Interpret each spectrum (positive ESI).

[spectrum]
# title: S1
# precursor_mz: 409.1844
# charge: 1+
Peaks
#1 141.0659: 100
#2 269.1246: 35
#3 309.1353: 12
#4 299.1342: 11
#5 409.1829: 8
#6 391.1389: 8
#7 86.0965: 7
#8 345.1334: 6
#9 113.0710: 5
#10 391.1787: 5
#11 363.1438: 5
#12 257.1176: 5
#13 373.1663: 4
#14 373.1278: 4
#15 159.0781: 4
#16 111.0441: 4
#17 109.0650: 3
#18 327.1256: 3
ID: By mass alone: 141.0659 C6H9N2O2+, 86.0965 C5H12N+. Observed at 4.9 min.

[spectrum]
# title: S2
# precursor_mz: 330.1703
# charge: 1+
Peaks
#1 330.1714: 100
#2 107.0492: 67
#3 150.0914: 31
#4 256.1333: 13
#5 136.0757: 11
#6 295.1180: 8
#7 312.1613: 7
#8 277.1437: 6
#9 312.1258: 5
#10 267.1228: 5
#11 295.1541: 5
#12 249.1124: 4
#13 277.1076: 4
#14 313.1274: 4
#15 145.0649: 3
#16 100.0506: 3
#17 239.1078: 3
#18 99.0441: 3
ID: Tentative composition C19H24NO4+. Observed at 4.8 min.
Peak formulas, by exact mass: 99.0441: C5H7O2+; 107.0492: C7H7O+; 136.0757: C8H10NO+; 145.0649: C10H9O+; 150.0914: C9H12NO+; 249.1124: C14H17O4+; 256.1333: C16H18NO2+; 277.1437: C16H21O4+; 330.1714: precursor

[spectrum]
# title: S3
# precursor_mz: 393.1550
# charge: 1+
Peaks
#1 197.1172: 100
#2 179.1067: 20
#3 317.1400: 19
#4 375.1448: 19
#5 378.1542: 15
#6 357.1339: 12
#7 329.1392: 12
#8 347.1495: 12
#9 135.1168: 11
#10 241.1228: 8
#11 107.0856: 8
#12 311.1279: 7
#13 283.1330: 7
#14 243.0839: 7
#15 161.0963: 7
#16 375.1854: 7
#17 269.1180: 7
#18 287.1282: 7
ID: Ion C20H25O8+, likely [M+H]+ of C20H24O8; structure open. Observed at 5.0 min.
Peak formulas, by exact mass: 107.0856: C8H11+; 135.1168: C10H15+; 161.0963: C11H13O+; 179.1067: C11H15O2+; 197.1172: C11H17O3+; 241.1228: C16H17O2+; 269.1180: C17H17O3+; 283.1330: C18H19O3+; 287.1282: C17H19O4+; 311.1279: C19H19O4+; 329.1392: C19H21O5+; 347.1495: C19H23O6+; 357.1339: C20H21O6+; 375.1448: C20H23O7+

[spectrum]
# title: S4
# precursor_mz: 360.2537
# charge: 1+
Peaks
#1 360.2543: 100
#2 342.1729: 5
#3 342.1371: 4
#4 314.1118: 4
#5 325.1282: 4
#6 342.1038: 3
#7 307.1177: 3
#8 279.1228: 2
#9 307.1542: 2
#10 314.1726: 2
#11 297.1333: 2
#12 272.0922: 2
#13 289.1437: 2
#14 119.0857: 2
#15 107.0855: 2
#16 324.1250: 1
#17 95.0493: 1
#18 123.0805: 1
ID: By mass alone: 123.0805 C8H11O+, 119.0857 C9H11+, 107.0855 C8H11+, 95.0493 C6H7O+. Observed at 4.8 min.

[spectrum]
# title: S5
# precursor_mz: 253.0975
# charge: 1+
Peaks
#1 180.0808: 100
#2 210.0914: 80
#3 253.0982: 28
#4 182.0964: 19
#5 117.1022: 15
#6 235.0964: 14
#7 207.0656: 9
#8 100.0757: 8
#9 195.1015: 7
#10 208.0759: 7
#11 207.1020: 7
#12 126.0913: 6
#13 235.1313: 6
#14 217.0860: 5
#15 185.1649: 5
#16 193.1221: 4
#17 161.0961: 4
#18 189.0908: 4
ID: Tentatively Oxcarbazepine, NC(=O)N1c2ccccc2CC(=O)c2ccccc21 (C15H12N2O2, [M+H]+). Likely class: Benzazepines. Observed at 4.9 min.
Structure candidates for C15H12N2O2 [M+H]+, most likely first: Oxcarbazepine, NC(=O)N1c2ccccc2CC(=O)c2ccccc21, p=0.57; Carbamazepine-10,11-epoxide, NC(=O)N1c2ccccc2C2OC2c2ccccc21, p=0.19; something else, p=0.24
Peak formulas, by exact mass: 180.0808: C13H10N+; 182.0964: C13H12N+; 208.0759: C14H10NO+; 210.0914: C14H12NO+; 253.0982: precursor

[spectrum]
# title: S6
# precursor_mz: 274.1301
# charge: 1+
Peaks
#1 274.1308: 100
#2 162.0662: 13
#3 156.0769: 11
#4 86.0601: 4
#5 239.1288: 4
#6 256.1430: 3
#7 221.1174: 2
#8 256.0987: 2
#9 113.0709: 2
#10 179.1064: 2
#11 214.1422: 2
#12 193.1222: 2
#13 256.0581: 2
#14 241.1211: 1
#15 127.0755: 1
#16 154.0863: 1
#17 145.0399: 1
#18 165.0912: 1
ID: Tentatively 6-anilino-4-morpholin-4-yl-1H-1,3,5-triazin-2-one, O=c1nc(N2CCOCC2)nc(Nc2ccccc2)[nH]1 (C13H15N5O2, [M+H]+). Observed at 4.7 min.
Structure candidates for C13H15N5O2 [M+H]+, most likely first: 6-anilino-4-morpholin-4-yl-1H-1,3,5-triazin-2-one, O=c1nc(N2CCOCC2)nc(Nc2ccccc2)[nH]1, p=0.69; something else, p=0.31
Peak formulas, by exact mass: 86.0601: C4H8NO+; 113.0709: C5H9N2O+; 127.0755: C7H11O2+; 145.0399: C8H5N2O+; 154.0863: C8H12NO2+; 156.0769: C6H10N3O2+; 162.0662: C8H8N3O+; 165.0912: C10H13O2+; 274.1308: precursor

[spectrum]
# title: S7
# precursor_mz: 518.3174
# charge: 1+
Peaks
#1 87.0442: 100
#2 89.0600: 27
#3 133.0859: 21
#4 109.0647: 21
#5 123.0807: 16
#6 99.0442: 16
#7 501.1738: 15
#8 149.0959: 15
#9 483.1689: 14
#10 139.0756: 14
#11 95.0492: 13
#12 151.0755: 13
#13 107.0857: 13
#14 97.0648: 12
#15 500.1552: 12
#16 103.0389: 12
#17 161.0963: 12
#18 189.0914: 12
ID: Ion C22H48NO12+, likely [M+NH4]+ of C22H44O12; structure open. Likely class: Carboxylic acids and derivatives. This scan alone may not settle the call. Observed at 5.0 min.
Structure candidates for C22H44O12 [M+NH4]+, most likely first: CC(=O)OCCOCCOCCOCCOCCOCCOCCOCCOCCOCCO (in silico), p=0.19; COC(=O)CCOCCOCCOCCOCCOCCOCCOCCOCCOCCO, p=0.03; something else, p=0.78
Peak formulas, by exact mass: 87.0442: C4H7O2+; 89.0600: C4H9O2+; 95.0492: C6H7O+; 97.0648: C6H9O+; 99.0442: C5H7O2+; 103.0389: C4H7O3+; 107.0857: C8H11+; 109.0647: C7H9O+; 123.0807: C8H11O+; 133.0859: C6H13O3+; 139.0756: C8H11O2+; 149.0959: C10H13O+; 151.0755: C9H11O2+; 161.0963: C11H13O+; 189.0914: C12H13O2+

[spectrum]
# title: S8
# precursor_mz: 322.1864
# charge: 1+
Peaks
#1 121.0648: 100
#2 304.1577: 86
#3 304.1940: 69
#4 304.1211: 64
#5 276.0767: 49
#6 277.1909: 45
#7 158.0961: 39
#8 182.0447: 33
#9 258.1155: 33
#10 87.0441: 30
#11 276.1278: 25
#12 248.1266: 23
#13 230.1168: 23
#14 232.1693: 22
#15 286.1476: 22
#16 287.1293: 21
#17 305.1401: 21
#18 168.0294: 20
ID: Tentative composition C14H28NO7+. This spectrum alone may not be enough to confirm it. Observed at 5.0 min.

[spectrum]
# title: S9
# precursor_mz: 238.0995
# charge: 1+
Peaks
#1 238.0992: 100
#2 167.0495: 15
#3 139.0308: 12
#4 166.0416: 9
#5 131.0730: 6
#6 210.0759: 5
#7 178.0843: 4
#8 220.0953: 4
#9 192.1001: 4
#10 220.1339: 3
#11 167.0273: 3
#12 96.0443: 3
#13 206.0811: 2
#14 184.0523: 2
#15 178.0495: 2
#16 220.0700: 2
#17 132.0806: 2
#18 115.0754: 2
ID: Tentatively hydroxybupropion, CC(NC(C)(C)CO)C(=O)c1cccc(Cl)c1 or a related isomer (C13H18ClNO2, [M+H-H2O]+). Observed at 4.8 min.
Structure candidates for C13H18ClNO2 [M+H-H2O]+, most likely first: Radafaxine, CC1NC(C)(C)COC1(O)c1cccc(Cl)c1, p=0.25; hydroxybupropion, CC(NC(C)(C)CO)C(=O)c1cccc(Cl)c1, p=0.18; 2-(4-chlorophenyl)-3,5,5-trimethylmorpholin-2-ol, CC1NC(C)(C)COC1(O)c1ccc(Cl)cc1, p=0.03; something else, p=0.54
Peak formulas, by exact mass: 96.0443: C5H6NO+; 131.0730: C9H9N+•; 132.0806: C9H10N+; 139.0308: C8H8Cl+; 166.0416: C9H9ClN+; 167.0495: C9H10ClN+•; 184.0523: C9H11ClNO+; 238.0992: precursor

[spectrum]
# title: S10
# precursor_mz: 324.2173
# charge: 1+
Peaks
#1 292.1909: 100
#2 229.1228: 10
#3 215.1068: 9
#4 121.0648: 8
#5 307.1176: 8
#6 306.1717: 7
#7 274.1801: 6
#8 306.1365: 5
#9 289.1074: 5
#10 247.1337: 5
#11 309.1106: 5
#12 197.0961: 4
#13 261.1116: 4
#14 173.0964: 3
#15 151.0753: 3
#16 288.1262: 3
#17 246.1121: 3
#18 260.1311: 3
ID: Tentative composition C18H30NO4+. Observed at 4.8 min.
Peak formulas, by exact mass: 121.0648: C8H9O+; 229.1228: C15H17O2+; 247.1337: C15H19O3+; 274.1801: C17H24NO2+; 292.1909: C17H26NO3+

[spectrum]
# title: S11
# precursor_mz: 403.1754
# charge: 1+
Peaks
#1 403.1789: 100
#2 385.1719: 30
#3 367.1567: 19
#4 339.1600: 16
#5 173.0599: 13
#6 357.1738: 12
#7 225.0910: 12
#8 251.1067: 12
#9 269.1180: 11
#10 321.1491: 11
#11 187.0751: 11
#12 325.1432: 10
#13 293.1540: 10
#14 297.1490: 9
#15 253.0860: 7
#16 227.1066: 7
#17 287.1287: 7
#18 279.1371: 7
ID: Mass differences fit CH2O2 + H2O to 339.1600. Observed at 4.8 min.

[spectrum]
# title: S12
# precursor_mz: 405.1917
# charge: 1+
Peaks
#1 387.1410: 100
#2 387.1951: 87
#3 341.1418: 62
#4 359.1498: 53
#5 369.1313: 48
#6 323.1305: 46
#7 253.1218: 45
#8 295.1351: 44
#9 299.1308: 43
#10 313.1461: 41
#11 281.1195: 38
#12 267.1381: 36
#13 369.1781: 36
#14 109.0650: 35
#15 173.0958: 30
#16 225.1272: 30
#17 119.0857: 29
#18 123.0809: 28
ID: Reads as metal adduct ion. Observed at 4.8 min.

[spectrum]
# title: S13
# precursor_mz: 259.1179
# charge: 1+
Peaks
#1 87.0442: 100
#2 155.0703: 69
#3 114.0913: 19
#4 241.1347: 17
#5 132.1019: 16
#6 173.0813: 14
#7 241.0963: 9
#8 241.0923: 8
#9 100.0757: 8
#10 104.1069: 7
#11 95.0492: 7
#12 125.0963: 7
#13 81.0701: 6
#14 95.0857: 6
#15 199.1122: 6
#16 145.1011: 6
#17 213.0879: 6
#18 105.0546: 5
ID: Tentative composition C12H19O6+. Observed at 5.0 min.
Structure candidates for C12H18O6 [M+H]+, most likely first: 4,8,12-trimethyl-1,5,9-trioxacyclododecane-2,6,10-trione, CC1CC(=O)OC(C)CC(=O)OC(C)CC(=O)O1, p=0.10; CC(=O)C1(C)CC2(O)OC(C)(C(C)=O)OC2(C)O1, p=0.09; something else, p=0.81
Peak formulas, by exact mass: 81.0701: C6H9+; 87.0442: C4H7O2+; 95.0492: C6H7O+; 95.0857: C7H11+; 105.0546: C4H9O3+; 125.0963: C8H13O+; 145.1011: C11H13+; 155.0703: C8H11O3+; 173.0813: C8H13O4+

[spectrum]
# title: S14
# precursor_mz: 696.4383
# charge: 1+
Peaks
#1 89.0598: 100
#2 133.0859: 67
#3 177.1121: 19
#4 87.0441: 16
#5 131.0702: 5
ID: Likely HO-PEG15-OH, OCCOCCOCCOCCOCCOCCOCCOCCOCCOCCOCCOCCOCCOCCOCCO (C30H62O16, [M+NH4]+). Likely class: Organooxygen compounds. Observed at 4.9 min.
Structure candidates for C30H62O16 [M+NH4]+, most likely first: HO-PEG15-OH, OCCOCCOCCOCCOCCOCCOCCOCCOCCOCCOCCOCCOCCOCCOCCO, p=0.89; something else, p=0.11
Peak formulas, by exact mass: 87.0441: C4H7O2+; 89.0598: C4H9O2+ (*CCOCCO); 131.0702: C6H11O3+; 133.0859: C6H13O3+ (*CCOCCOCCO); 177.1121: C8H17O4+ (*CCOCCOCCOCCO)

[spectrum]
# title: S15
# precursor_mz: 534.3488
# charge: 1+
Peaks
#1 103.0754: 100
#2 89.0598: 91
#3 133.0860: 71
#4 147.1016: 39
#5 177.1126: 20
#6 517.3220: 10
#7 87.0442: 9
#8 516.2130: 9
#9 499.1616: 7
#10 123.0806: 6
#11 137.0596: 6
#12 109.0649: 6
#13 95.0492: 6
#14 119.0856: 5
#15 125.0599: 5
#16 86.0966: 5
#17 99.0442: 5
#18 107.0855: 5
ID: Likely COCCOCCOCCOCCOCCOCCOCCOCCOCCOCCOCCO (C23H48O12, [M+NH4]+). Observed at 4.9 min.
Structure candidates for C23H48O12 [M+NH4]+, most likely first: COCCOCCOCCOCCOCCOCCOCCOCCOCCOCCOCCO, p=0.74; something else, p=0.26
Peak formulas, by exact mass: 87.0442: C4H7O2+; 89.0598: C4H9O2+; 95.0492: C6H7O+; 99.0442: C5H7O2+; 103.0754: C5H11O2+ (*CCOCCOC); 107.0855: C8H11+; 109.0649: C7H9O+; 119.0856: C9H11+; 123.0806: C8H11O+; 125.0599: C7H9O2+; 133.0860: C6H13O3+; 137.0596: C8H9O2+; 147.1016: C7H15O3+ (*CCOCCOCCOC); 177.1126: C8H17O4+; 517.3220: C23H49O12+

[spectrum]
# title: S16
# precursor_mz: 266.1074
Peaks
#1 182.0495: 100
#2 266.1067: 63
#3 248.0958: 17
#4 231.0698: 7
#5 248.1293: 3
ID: Likely CSc1nc(NCC=C(C)CO)c2[nH]cnc2n1 (C11H15N5OS, [M+H]+). Likely class: Imidazopyrimidines. Observed at 4.8 min.
Structure candidates for C11H15N5OS [M+H]+, most likely first: CSc1nc(NCC=C(C)CO)c2[nH]cnc2n1, p=0.80; something else, p=0.20
Peak formulas, by exact mass: 182.0495: C6H8N5S+ (*Nc1nc(SC)nc2nc[nH]c12); 231.0698: C11H11N4S+; 248.0958: C11H14N5S+; 266.1067: precursor

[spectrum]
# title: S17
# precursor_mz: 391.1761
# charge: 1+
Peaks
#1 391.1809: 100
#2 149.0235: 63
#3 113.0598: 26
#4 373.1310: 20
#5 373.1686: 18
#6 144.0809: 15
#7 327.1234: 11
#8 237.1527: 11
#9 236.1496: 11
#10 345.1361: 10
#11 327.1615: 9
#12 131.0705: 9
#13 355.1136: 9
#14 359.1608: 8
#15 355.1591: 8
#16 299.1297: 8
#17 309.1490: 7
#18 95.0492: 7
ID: Reads as calcium adduct ion (CaC18H32O5Na+). Observed at 4.8 min.

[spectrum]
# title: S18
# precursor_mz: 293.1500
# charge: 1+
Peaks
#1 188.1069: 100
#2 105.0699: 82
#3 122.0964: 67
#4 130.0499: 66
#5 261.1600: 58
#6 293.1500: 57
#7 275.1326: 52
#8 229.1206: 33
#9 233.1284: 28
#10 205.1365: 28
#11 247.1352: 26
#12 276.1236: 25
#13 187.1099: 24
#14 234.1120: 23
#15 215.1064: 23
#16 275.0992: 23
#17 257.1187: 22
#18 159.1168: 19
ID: Tentative composition C15H21N2O4+. This scan alone may not settle the call. Observed at 4.9 min.
Peak formulas, by exact mass: 105.0699: C8H9+; 122.0964: C8H12N+; 130.0499: C5H8NO3+; 159.1168: C12H15+; 188.1069: C12H14NO+; 215.1064: C14H15O2+; 233.1284: C13H17N2O2+; 234.1120: C13H16NO3+; 276.1236: C15H18NO4+; 293.1500: precursor

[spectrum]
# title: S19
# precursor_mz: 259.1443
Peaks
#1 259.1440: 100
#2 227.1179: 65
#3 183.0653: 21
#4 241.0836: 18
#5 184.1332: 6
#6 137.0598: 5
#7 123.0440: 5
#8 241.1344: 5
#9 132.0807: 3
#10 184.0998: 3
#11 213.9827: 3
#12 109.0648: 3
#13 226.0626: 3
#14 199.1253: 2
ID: Ion C15H19N2O2+, likely [M+H]+ of C15H18N2O2; structure open. This scan alone may not settle the call. Observed at 4.7 min.
Peak formulas, by exact mass: 109.0648: C7H9O+; 123.0440: C7H7O2+; 132.0807: C9H10N+; 137.0598: C8H9O2+; 227.1179: C14H15N2O+; 241.1344: C15H17N2O+; 259.1440: precursor

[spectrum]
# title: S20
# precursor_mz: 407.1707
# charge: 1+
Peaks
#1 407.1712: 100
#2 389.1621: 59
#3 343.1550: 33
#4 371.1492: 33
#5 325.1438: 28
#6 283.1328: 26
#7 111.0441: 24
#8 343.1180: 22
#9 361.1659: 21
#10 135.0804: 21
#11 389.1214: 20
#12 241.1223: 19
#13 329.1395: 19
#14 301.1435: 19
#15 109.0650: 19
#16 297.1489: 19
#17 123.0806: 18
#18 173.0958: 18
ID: Tentative composition C21H27O8+. Observed at 5.0 min.
Peak formulas, by exact mass: 109.0650: C7H9O+; 111.0441: C6H7O2+; 123.0806: C8H11O+; 135.0804: C9H11O+; 173.0958: C12H13O+; 241.1223: C16H17O2+; 283.1328: C18H19O3+; 297.1489: C19H21O3+; 301.1435: C18H21O4+; 325.1438: C20H21O4+; 343.1180: C19H19O6+; 343.1550: C20H23O5+; 371.1492: C21H23O6+; 407.1712: precursor

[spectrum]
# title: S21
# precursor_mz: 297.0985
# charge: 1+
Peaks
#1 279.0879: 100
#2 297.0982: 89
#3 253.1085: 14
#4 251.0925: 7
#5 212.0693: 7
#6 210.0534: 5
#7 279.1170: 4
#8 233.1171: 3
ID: Tentatively 4-Carboxynevirapine, O=C1Nc2c(C(=O)O)ccnc2N(C2CC2)c2ncccc21 (C15H12N4O3, [M+H]+). Observed at 5.0 min.
Structure candidates for C15H12N4O3 [M+H]+, most likely first: 4-Carboxynevirapine, O=C1Nc2c(C(=O)O)ccnc2N(C2CC2)c2ncccc21, p=0.57; something else, p=0.43
Peak formulas, by exact mass: 251.0925: C14H11N4O+; 253.1085: C14H13N4O+; 279.0879: C15H11N4O2+; 297.0982: precursor

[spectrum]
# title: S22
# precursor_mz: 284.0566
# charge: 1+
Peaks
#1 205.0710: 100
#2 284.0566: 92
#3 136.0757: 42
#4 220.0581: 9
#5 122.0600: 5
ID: Tentatively Cc1c(OCC(F)(F)F)ccnc1CS(C)(=O)=O (C10H12F3NO3S, [M+H]+). Observed at 4.8 min.
Structure candidates for C10H12F3NO3S [M+H]+, most likely first: Cc1c(OCC(F)(F)F)ccnc1CS(C)(=O)=O, p=0.56; Cc1c(OCC(F)(F)F)ccnc1CS(=O)CO, p=0.08; something else, p=0.36
Peak formulas, by exact mass: 122.0600: C7H8NO+; 136.0757: C8H10NO+; 205.0710: C9H10F3NO+•; 220.0581: C9H9F3NO2+; 284.0566: precursor

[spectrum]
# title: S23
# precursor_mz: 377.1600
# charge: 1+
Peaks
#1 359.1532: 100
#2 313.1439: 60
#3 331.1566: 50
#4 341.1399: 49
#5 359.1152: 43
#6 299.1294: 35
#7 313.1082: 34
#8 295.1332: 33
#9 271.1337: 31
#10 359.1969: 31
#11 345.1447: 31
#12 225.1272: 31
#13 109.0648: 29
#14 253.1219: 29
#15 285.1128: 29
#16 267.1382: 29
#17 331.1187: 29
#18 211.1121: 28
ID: Mass differences fit C2H6O to 331.1187, CH2O2 + H2O to 313.1439. By mass alone: 109.0648 C7H9O+. Observed at 4.7 min.

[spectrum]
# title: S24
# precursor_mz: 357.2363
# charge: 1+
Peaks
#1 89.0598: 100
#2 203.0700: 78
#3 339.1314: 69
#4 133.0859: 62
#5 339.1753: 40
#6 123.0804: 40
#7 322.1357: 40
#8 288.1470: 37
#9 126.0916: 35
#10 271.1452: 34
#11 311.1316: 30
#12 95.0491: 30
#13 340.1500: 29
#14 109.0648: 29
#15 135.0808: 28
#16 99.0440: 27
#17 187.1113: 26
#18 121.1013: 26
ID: By mass alone: 135.0808 C9H11O+, 133.0859 C6H13O3+, 126.0916 C7H12NO+, 123.0804 C8H11O+, 109.0648 C7H9O+, 99.0440 C5H7O2+, 95.0491 C6H7O+, 89.0598 C4H9O2+. Possible markers: 133.0859 (polyethylene glycol unit), 89.0598 (polyethylene glycol unit). Observed at 4.9 min.

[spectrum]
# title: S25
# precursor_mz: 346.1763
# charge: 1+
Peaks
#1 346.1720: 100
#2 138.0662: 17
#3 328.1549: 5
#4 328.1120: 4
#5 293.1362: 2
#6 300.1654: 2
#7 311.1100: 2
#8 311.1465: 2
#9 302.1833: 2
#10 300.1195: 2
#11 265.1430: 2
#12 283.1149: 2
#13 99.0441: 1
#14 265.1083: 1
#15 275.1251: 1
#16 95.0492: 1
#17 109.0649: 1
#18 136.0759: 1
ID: By mass alone: 138.0662 C6H8N3O+, 136.0759 C8H10NO+, 109.0649 C7H9O+, 99.0441 C5H7O2+, 95.0492 C6H7O+. Formula candidates: C18H24N3O4+ (42% of fragment height). Observed at 4.7 min.

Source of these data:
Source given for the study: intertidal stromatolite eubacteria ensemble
MS platform: Q Exactive
Setting: stromatolite barrage pool
Method: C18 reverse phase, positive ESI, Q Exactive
Site: S5
Material: pool water (dissolved organic matter)
Extract: methanol (100%)
Dataset: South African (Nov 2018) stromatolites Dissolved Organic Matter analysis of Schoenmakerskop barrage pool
